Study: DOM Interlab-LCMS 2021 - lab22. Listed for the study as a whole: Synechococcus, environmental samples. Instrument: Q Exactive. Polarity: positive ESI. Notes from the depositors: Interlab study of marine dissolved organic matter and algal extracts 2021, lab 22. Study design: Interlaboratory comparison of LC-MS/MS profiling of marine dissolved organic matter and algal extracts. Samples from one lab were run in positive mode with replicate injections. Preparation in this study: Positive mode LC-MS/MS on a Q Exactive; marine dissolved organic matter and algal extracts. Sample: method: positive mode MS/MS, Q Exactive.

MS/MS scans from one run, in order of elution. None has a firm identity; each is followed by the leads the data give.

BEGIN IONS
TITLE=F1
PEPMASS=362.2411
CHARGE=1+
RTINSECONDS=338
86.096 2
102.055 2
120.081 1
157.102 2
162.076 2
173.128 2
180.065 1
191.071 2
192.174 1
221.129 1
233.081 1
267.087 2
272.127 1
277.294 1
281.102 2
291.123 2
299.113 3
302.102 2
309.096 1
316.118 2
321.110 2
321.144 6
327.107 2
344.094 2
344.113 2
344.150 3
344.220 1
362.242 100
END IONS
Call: The ion is C18H33N3NaO3+. This ion alone may not settle the call.

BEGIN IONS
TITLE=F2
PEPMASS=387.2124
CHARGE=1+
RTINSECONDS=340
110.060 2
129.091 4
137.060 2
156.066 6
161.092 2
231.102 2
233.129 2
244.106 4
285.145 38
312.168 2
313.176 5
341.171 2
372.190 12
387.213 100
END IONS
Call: Ranked ion formulas (unconfirmed): C18H31N2O7+, score 0.57. The first would be C18H30N2O7 as [M+H]+. If C18H31N2O7+: fragment formulas: 341.171 C16H25N2O6+, 313.176 C15H25N2O5+, 285.145 C13H21N2O5+, 161.092 C6H13N2O3+, 156.066 C7H10NO3+, 137.060 C8H9O2+, 129.091 C7H13O2+, 110.060 C6H8NO+. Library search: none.

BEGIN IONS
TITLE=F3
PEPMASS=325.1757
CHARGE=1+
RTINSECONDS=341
124.075 6 C7H10NO+
145.101 6 C11H13+
173.096 5 C12H13O+
175.075 6 C11H11O2+
191.107 5 C12H15O2+
205.086 9 C12H13O3+
205.097 6 C11H13N2O2+
215.106 7 C14H15O2+
219.101 6 C13H15O3+
220.096 6 C12H14NO3+
233.080 7 C13H13O4+ (loss of C3H12N2O)
233.092 6
233.128 7 C13H17N2O2+ (loss of C3H8O3)
251.139 12 C13H19N2O3+ (loss of C3H6O2)
261.111 8
261.123 5 C14H17N2O3+ (loss of C2H8O2)
262.107 9 C14H16NO4+ (loss of C2H9NO)
264.123 6 C14H18NO4+ (loss of C2H7NO)
266.162 6
279.086 7
279.134 7 C14H19N2O4+ (loss of C2H6O)
280.118 15 C14H18NO5+ (loss of C2H7N)
293.113 22
293.149 8
307.131 23
307.163 5
308.113 13
325.175 100 precursor
END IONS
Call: Likely formula C16H24N2O5 ([M+H]+, ion C16H25N2O5+). This scan alone may not settle the call.
Chance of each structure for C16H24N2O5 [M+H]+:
COC1=C(NC2=CCCCC2)CC(O)(CO)CC1=NCC(=O)O (in silico), p=11%
none of these, p=89%

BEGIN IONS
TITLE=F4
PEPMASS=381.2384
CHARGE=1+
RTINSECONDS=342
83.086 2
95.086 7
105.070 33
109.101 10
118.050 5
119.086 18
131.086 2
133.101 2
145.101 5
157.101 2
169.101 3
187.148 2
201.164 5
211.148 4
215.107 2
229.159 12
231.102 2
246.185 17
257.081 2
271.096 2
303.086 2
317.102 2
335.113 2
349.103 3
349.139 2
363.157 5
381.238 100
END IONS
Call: Low-mass fragments fit 169.101 C13H13+, 145.101 C11H13+, 133.101 C10H13+, 131.086 C10H11+, 119.086 C9H11+, 118.050 C4H8NO3+, 109.101 C8H13+, 105.070 C8H9+, 95.086 C7H11+, 83.086 C6H11+. Ranked ion formulas (unconfirmed): C20H33N2O5+, score 0.48. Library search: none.

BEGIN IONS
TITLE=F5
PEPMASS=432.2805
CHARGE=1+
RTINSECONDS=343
87.044 5 C4H7O2+
89.060 100 C4H9O2+ (piece *CCOCCO)
133.086 58 C6H13O3+ (piece *CCOCCOCCO)
177.112 21 C8H17O4+ (piece *CCOCCOCCOCCO)
415.254 18 C18H39O10+ (loss of NH3)
END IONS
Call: [M+NH4]+ of C18H38O10, probably Nonaethylene glycol, OCCOCCOCCOCCOCCOCCOCCOCCOCCO.
Chance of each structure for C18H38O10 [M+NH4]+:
Nonaethylene glycol, OCCOCCOCCOCCOCCOCCOCCOCCOCCO, p=88%
none of these, p=12%

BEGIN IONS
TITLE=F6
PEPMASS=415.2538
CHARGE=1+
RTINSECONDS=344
89.060 100 C4H9O2+ (piece *CCOCCO)
133.086 54 C6H13O3+ (piece *CCOCCOCCO)
177.112 16 C8H17O4+ (piece *CCOCCOCCOCCO)
END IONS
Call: [M+H]+ of C18H38O10, probably Nonaethylene glycol, OCCOCCOCCOCCOCCOCCOCCOCCOCCO. Likely class: Organooxygen compounds.
Chance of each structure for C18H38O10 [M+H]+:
Nonaethylene glycol, OCCOCCOCCOCCOCCOCCOCCOCCOCCO, p=89%
none of these, p=11%

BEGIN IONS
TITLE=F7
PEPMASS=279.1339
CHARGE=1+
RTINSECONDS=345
119.086 5 C9H11+
136.076 3 C8H10NO+
149.023 5 C8H5O3+
161.096 5 C11H13O+
173.096 7 C12H13O+
175.087 11 C10H11N2O+
190.123 5 C12H16NO+ (loss of C2H3NO3)
191.070 4 C11H11O3+ (loss of C3H8N2O)
191.106 5 C12H15O2+ (loss of C2H4N2O2)
203.118 7 C12H15N2O+ (loss of C2H4O3)
205.086 6 C12H13O3+ (loss of C2H6N2O)
219.076 5 C11H11N2O3+ (loss of C3H8O)
219.101 6 C13H15O3+ (loss of CH4N2O)
219.113 8 C12H15N2O2+ (loss of C2H4O2)
229.097 9 C13H13N2O2+ (loss of CH6O2)
233.081 6 C13H13O4+ (loss of CH6N2)
233.117 6
233.129 9 C13H17N2O2+ (loss of CH2O2)
234.113 5 C13H16NO3+ (loss of CH3NO)
247.096 3
247.108 20 C13H15N2O3+ (loss of CH4O)
247.144 3
251.139 6 C13H19N2O3+ (loss of CO)
261.086 3
261.112 4
261.123 28 C14H17N2O3+ (loss of H2O)
261.160 15
279.134 100 precursor
END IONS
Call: Ion formula probably C14H19N2O4+.

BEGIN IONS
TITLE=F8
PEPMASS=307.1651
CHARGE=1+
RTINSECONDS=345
93.070 2 C7H9+
159.080 3 C11H11O+
173.096 5 C12H13O+
187.111 3 C13H15O+
189.091 3 C12H13O2+
193.122 2 C12H17O2+
201.091 6 C13H13O2+
215.106 5 C14H15O2+ (loss of C2H8N2O2)
215.118 5 C13H15N2O+ (loss of C3H8O3)
218.117 3 C13H16NO2+ (loss of C3H7NO2)
229.133 7 C14H17N2O+ (loss of C2H6O3)
233.117 3 C14H17O3+ (loss of C2H6N2O)
243.101 3 C15H15O3+ (loss of CH8N2O)
247.098 2
247.107 8 C13H15N2O3+ (loss of C3H8O)
247.144 4 C14H19N2O2+ (loss of C2H4O2)
261.112 5 C15H17O4+ (loss of CH6N2)
261.124 5 C14H17N2O3+ (loss of C2H6O)
261.159 4 C15H21N2O2+ (loss of CH2O2)
262.108 2 C14H16NO4+ (loss of C2H7N)
266.102 2
275.103 6
275.139 23 C15H19N2O3+ (loss of CH4O)
289.106 4
289.119 10
289.154 29 C16H21N2O3+ (loss of H2O)
290.102 3
307.165 100 precursor
END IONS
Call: Likely formula C16H22N2O4 ([M+H]+, ion C16H23N2O4+).
